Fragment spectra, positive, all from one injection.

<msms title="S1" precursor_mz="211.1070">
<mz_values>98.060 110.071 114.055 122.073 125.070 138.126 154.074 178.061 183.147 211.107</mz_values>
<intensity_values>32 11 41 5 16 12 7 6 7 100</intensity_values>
<ion>"C5H8NO+" "" "C5H8NO2+ (C5H7NO lost)" "C8H10O+•" "C6H9N2O+ (C4H6O2 lost)" "" "C7H10N2O2+•" "C10H10O3+•" "" "C10H15N2O3+ precursor"</ion>
</msms>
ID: Likely formula C10H14N2O3 ([M+H]+, ion C10H15N2O3+). Estimated probability 0.76. RT 171 s.
Candidates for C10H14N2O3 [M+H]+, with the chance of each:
- Cyclic-Pro-hyp, O=C1C2CC(O)CN2C(=O)C2CCCN12 (36%)
- not listed (64%)

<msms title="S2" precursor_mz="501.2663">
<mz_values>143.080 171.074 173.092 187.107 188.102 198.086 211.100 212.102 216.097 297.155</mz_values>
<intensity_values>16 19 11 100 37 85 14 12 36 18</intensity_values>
<ion>"" "C5H9N5O2+•" "C7H13N2O3+" "C8H15N2O3+" "C7H14N3O3+" "C8H12N3O3+" "C14H13NO+•" "C9H14N3O3+" "C8H14N3O4+" ""</ion>
</msms>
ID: Ion formula probably C21H37N6O8+. Estimated probability 0.55. RT 171 s.

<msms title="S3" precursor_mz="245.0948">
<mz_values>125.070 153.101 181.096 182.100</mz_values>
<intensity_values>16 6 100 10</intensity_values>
<ion>"C6H9N2O+" "C8H13N2O+ (C2H4O2S lost)" "C9H13N2O2+ (CH4OS lost)" ""</ion>
</msms>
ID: [M+H]+ of C10H16N2O3S; a weak lead is Cyclo(L-Pro-OMet), C[S+]([O-])CCC1NC(=O)C2CCCN2C1=O or something close to it. Estimated probability 0.63. RT 174 s.
Candidates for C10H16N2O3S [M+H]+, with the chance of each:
- Cyclo(L-Pro-OMet), C[S+]([O-])CCC1NC(=O)C2CCCN2C1=O (63%)
- not listed (37%)

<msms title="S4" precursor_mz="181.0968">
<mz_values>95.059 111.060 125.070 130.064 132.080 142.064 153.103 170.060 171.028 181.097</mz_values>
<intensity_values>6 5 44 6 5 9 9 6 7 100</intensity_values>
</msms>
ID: Ion formula probably C9H13N2O2+. RT 175 s.

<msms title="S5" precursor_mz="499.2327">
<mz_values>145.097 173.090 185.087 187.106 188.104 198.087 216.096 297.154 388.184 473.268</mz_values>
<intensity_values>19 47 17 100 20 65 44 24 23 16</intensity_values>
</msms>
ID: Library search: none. No confident formula. Small ions: 145.097 C6H13N2O2+. RT 175 s.

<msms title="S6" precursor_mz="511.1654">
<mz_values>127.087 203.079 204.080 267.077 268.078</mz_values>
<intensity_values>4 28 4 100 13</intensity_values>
<ion>"C6H11N2O+" "C9H12N2NaO2+" "" "" ""</ion>
</msms>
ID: Ion formula probably C20H32N4NaO6S2+. Estimated probability 0.88. RT 176 s.

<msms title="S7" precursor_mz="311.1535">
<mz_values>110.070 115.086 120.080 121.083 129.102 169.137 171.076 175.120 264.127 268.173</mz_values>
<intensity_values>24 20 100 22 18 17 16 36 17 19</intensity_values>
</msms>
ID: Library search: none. No confident formula. Small ions: 129.102 C6H13N2O+, 120.080 C8H10N+, 115.086 C5H11N2O+. Commonly read as 120.080 (phenylalanine immonium), though other structures fit. RT 181 s.

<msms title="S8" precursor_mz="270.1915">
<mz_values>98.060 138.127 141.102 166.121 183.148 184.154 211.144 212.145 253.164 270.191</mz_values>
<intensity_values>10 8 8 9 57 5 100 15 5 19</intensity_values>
<ion>"C5H8NO+" "C9H16N+" "C7H13N2O+" "C10H16NO+" "C10H19N2O+ (C2H5N3O lost)" "" "C11H19N2O2+ (CH5N3 lost)" "" "C12H21N4O2+ (NH3 lost)" "C12H24N5O2+ precursor"</ion>
</msms>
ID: [M+H]+ of C12H23N5O2; a weak lead is cyclo(L-Leu-Arg), CC(C)CC1NC(=O)C(CCCNC(=N)N)NC1=O or something close to it. Class: Carboxylic acids and derivatives. Estimated probability 0.51. RT 183 s.
Candidates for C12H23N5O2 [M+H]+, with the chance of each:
- cyclo(L-Leu-Arg), CC(C)CC1NC(=O)C(CCCNC(=N)N)NC1=O (36%)
- CCC(C)C1NC(=O)C(CCCNC(=N)N)NC1=O (in silico) (8%)
- not listed (56%)

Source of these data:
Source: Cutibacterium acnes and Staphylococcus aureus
MS platform: maXis
Material: culture supernatant XAD16 extract
Setting: anaerobic culture
Method: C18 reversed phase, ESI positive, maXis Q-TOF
Strain: KPA171202 and JE2
Medium: BHI liquid medium
Treatment: coculture
Dataset: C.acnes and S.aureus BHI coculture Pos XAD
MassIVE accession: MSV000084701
